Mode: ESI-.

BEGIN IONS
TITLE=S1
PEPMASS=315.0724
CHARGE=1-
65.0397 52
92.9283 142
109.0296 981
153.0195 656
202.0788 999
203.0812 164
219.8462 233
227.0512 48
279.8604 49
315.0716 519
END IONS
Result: Losses from the precursor: C6H10O5 to 153.0195. Eluted at 1.6 min. CE 40.

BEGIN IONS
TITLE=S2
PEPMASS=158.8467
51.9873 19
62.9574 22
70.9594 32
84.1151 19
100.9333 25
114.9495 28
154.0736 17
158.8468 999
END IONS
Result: Reads as inorganic or metal-containing ion. Eluted at 1.6 min. CE 40.

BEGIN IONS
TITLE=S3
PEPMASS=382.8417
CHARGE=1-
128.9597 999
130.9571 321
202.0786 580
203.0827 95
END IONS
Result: Reads as inorganic or metal-containing ion. Eluted at 1.7 min. CE 40.

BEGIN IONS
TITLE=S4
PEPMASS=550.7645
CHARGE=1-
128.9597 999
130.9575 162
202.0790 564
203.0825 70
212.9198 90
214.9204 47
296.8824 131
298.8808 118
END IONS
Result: Reads as inorganic or metal-containing ion. Eluted at 1.7 min. CE 40.

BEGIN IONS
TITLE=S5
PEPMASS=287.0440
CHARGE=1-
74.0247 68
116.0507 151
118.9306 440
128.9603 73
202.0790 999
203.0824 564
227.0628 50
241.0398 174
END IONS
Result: Not annotated. The spectrum may be mixed. Eluted at 1.7 min. CE 40.

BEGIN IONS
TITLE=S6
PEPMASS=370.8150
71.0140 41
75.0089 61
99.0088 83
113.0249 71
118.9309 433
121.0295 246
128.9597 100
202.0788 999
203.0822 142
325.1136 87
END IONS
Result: Not annotated. Eluted at 1.7 min. CE 40.

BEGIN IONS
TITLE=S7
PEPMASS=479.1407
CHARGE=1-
59.0139 256 C2H3O2-
89.0247 91 C3H5O3-
101.0246 83 C4H5O3-
103.0404 97 C4H7O3-
125.0247 104 C6H5O3-
163.0616 95 C6H11O5-
202.0790 999
203.0826 206
307.1030 118 C12H19O9-
308.1070 116
END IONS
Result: Tentative composition C19H27O14-. Eluted at 1.7 min. CE 40.
Structure candidates for C18H26O12 [M+HCOO]-, most likely first: 0.06 Capparoside a, COc1cc(O)ccc1OC1OC(COC2OCC(O)C(O)C2O)C(O)C(O)C1O; 0.04 COc1cc(OC2OC(COC3OCC(O)(CO)C3O)C(O)C(O)C2O)ccc1O; 0.04 OCC1OC(OCC2OC(Oc3ccc(O)cc3)C(O)C(O)C2O)C(O)C(O)C1O; 0.86 something else

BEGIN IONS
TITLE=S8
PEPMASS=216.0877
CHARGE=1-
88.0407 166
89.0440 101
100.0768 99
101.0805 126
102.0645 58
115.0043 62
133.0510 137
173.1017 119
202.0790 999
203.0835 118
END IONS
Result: Tentative composition C9H14NO5-. Some main peaks are unassigned, so the spectrum may be mixed. Eluted at 1.7 min. CE 40.

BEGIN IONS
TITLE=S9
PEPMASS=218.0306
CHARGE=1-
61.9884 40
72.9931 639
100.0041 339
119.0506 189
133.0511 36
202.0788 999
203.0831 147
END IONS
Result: No confident match or formula. Eluted at 1.7 min. CE 40.

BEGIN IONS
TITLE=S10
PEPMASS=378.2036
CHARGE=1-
115.0876 233 C5H11N2O-
116.0717 902 C5H10NO2-
117.0753 290
119.0500 202 C8H7O-
129.1037 174 C6H13N2O-
202.0789 999
218.1186 145 C13H16NO2-
219.1217 281
229.1752 180
262.1283 186
END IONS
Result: Tentatively Val-tyr-val, CC(C)C(N)C(=O)NC(Cc1ccc(O)cc1)C(=O)NC(C(=O)O)C(C)C or a related isomer (C19H29N3O5, [M-H]-). Eluted at 1.7 min. CE 40.
Structure candidates for C19H29N3O5 [M-H]-, most likely first: 0.59 Val-tyr-val, CC(C)C(N)C(=O)NC(Cc1ccc(O)cc1)C(=O)NC(C(=O)O)C(C)C; 0.41 something else

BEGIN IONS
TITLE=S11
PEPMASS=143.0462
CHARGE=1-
41.9986 75 CNO-
44.9982 999 CHO2- (loss of C4H6N2O)
84.0094 77 C3H2NO2- (loss of C2H5NO)
87.0563 98 C3H7N2O- (loss of C2O2)
96.9762 77
98.9071 185
98.9392 316
115.0510 253 C4H7N2O2- (loss of CO)
125.0353 74 C5H5N2O2- (loss of H2O)
143.0459 82 precursor
END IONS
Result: Tentative composition C5H7N2O3-. Eluted at 1.7 min. CE 40.

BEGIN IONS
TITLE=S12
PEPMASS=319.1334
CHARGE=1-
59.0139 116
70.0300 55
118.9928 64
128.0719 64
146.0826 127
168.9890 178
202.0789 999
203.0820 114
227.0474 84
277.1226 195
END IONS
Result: Tentative formulas, best first: C21H19O3-, score 0.23. Losses from the precursor: C2H2O to 277.1226. Eluted at 1.7 min. CE 40.

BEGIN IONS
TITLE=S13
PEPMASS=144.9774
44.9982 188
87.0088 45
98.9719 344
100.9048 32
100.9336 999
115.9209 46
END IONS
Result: Reads as inorganic or metal-containing ion. The spectrum may be mixed. Eluted at 1.7 min. CE 40.

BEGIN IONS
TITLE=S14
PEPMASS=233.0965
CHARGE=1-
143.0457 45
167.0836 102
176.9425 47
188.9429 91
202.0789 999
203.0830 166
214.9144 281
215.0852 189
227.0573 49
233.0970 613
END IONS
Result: Tentative formulas, best first: C17H13O-, score 0.44. Losses from the precursor: H2O to 215.0852. Eluted at 1.7 min. CE 40.

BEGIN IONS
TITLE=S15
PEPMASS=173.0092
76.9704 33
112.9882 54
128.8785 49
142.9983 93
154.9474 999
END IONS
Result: Tentative composition C6H5O6-. Another ion of the same compound would help confirm this. Some main peaks are unassigned, so the spectrum may be mixed. The spectrum may be mixed. Eluted at 1.8 min. CE 40.

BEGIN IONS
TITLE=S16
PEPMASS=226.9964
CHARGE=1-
57.0347 94 C3H5O-
71.0140 153 C3H3O2-
99.0088 697 C4H3O3-
111.0087 232 C5H3O3-
112.9881 549 C4HO4-
129.0196 172 C5H5O4- (loss of CH3ClO3)
173.0093 156 C6H5O6- (loss of H3ClO)
202.0790 999
203.0832 171
226.9967 125 precursor
END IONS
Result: Tentative composition C6H8ClO7-. Another ion of the same compound would help confirm this. Eluted at 1.8 min. CE 40.

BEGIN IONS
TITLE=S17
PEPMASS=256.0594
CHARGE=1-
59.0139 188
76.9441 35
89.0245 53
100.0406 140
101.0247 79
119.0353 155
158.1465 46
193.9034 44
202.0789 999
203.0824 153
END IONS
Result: The ion is C8H15ClNO6-. Another ion of the same compound would help confirm this. Some main peaks are unassigned, so the spectrum may be mixed. Eluted at 1.8 min. CE 40.

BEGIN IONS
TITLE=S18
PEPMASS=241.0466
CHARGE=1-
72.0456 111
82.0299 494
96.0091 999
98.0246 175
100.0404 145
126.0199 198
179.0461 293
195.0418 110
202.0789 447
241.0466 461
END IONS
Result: Losses from the precursor: CH2O2 to 195.0418. Eluted at 1.8 min. CE 40.

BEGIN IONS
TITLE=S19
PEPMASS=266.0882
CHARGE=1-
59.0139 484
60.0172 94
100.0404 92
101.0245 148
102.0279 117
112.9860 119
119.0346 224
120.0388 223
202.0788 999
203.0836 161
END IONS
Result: The ion is C9H16NO8-. Some main peaks are unassigned, so the spectrum may be mixed. Eluted at 1.8 min. CE 40.

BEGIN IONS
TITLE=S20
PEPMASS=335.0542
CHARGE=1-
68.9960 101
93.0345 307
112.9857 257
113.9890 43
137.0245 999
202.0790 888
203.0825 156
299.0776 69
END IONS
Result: The ion is C13H16ClO8-. Another ion of the same compound would help confirm this. Eluted at 1.8 min. CE 40.

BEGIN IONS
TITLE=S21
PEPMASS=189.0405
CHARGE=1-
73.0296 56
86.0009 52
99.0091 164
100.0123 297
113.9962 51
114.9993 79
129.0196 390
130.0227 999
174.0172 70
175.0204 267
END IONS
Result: The ion is C7H9O6-. A better scan would help confirm this. Some main peaks are unassigned, so the spectrum may be mixed. Eluted at 1.8 min. CE 40.

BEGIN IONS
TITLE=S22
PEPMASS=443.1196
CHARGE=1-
59.0139 109 C2H3O2-
113.0245 115 C5H5O3-
134.0376 130 C8H6O2-•
193.0509 123 C10H9O4-
202.0789 999
203.0825 179
249.0610 88 C9H13O8-
267.0717 200 C9H15O9-
397.1720 165
443.1187 341 precursor
END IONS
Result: Tentatively COc1cc(C=CC(=O)OCC(O)COC2OC(C(=O)O)C(O)C(O)C2O)ccc1O or a related isomer (C19H24O12, [M-H]-). Eluted at 1.8 min. CE 40.
Structure candidates for C19H24O12 [M-H]-, most likely first: 0.16 COc1cc(C=CC(=O)OCC(O)COC2OC(C(=O)O)C(O)C(O)C2O)ccc1O; 0.84 something else

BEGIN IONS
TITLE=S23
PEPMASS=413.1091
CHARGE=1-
59.0138 281 C2H3O2-
71.0139 253 C3H3O2-
113.0245 368 C5H5O3-
119.0503 435 C8H7O-
120.0537 313
163.0402 446 C9H7O3-
164.0436 347
202.0788 352
267.0725 985 C9H15O9-
268.0758 999
END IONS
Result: Likely formula C18H22O11 ([M-H]-, ion C18H21O11-). Eluted at 1.8 min. CE 40.
Structure candidates for C18H22O11 [M-H]-, most likely first: 0.10 O=C(C=Cc1ccc(O)cc1)OCC(O)COC1OC(C(=O)O)C(O)C(O)C1O (in silico); 0.03 O=C(C=Cc1ccc(O)cc1)OCC(CO)OC1OC(C(=O)O)C(O)C(O)C1O (in silico); 0.87 something else

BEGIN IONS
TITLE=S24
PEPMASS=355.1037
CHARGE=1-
134.0374 578 C8H6O2-•
149.0610 170 C9H9O2-
157.0774 47
178.0271 325 C9H6O4-•
193.0507 999 C10H9O4-
202.0789 439
203.0833 76
219.0783 37
END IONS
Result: [M-H]- of C16H20O9; probably Feruloyl Hexoside, COc1cc(C=CC(=O)OC2OC(CO)C(O)C(O)C2O)ccc1O or a near isomer. Class: Cinnamic acids and derivatives. Eluted at 1.8 min. CE 40.
Structure candidates for C16H20O9 [M-H]-, most likely first: 0.39 Feruloyl Hexoside, COc1cc(C=CC(=O)OC2OC(CO)C(O)C(O)C2O)ccc1O; 0.61 something else

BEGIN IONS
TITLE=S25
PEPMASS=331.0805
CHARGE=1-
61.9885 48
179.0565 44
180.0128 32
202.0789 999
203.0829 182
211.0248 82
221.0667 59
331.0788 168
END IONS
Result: Tentative composition C11H20ClO9-. Another ion of the same compound would help confirm this. Some main peaks are unassigned, so the spectrum may be mixed. Eluted at 1.8 min. CE 40.

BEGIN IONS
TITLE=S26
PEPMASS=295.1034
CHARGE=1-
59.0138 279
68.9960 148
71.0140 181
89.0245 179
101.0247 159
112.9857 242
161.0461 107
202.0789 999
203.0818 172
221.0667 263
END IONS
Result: Tentative composition C11H19O9-. Some main peaks are unassigned, so the spectrum may be mixed. Eluted at 1.8 min. CE 40.

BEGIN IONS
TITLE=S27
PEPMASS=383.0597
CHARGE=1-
108.0217 285 C6H4O2-•
109.0296 145 C6H5O2-
152.0115 379 C7H4O4-•
153.0193 139 C7H5O4-
202.0789 478
203.0822 88
227.0667 34
315.0722 999 C13H15O9- (loss of CHNaO2)
337.0549 64 C13H14NaO9- (loss of CH2O2)
END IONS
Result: Tentative composition C14H16NaO11-. Another ion of the same compound would help confirm this. Eluted at 1.9 min. CE 40.

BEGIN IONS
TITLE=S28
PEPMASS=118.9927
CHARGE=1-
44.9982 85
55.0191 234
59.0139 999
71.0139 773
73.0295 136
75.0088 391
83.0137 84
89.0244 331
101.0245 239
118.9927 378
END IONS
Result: Not annotated. The spectrum may be mixed. Eluted at 1.9 min. CE 40.

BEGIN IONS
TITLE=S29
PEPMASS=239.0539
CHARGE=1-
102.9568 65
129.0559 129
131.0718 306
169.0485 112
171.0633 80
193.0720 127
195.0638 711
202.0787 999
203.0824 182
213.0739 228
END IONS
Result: Losses from the precursor: CO2 to 195.0638. The spectrum may be mixed. Eluted at 1.9 min. CE 40.

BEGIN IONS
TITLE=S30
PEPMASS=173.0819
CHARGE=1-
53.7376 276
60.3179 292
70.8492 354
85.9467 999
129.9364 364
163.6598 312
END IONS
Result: The ion is C8H13O4-. A better scan would help confirm this. Some main peaks are unassigned, so the spectrum may be mixed. Eluted at 1.9 min. CE 40.

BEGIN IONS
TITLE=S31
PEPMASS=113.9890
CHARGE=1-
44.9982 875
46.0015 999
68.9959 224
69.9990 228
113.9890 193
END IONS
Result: Tentative composition C2F3O2-. What was isolated is the M+1 isotope of that ion. Eluted at 1.9 min. CE 40.

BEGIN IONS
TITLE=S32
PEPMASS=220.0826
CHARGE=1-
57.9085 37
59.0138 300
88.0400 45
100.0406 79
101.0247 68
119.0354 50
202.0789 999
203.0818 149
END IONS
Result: The ion is C8H14NO6-. Some main peaks are unassigned, so the spectrum may be mixed. Eluted at 1.9 min. CE 40.

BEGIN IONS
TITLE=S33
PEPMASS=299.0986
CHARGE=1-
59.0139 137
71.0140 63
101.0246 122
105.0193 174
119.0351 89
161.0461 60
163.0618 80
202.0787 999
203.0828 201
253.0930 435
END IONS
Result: The ion is C10H19O10-. Some main peaks are unassigned, so the spectrum may be mixed. Eluted at 1.9 min. CE 40.

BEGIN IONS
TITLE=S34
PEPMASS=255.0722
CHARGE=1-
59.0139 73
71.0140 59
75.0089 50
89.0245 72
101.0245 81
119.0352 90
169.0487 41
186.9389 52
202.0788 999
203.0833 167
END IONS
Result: The ion is C8H15O9-. Another ion of the same compound would help confirm this. Some main peaks are unassigned, so the spectrum may be mixed. Eluted at 2.0 min. CE 40.

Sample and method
Instrument: Thermo Orbitrap Exploris 240
Sample metadata: run type: pooled QC; tissue factor: Pooled Sample; material: Plant; treatment factor: No Treatment; chromatography: HILIC; Acquity BEH (50 mm length × 2.1 mm i.d. 1.7 µm particle size)
Study: Untargeted analysis of Gastrolobium bilobum
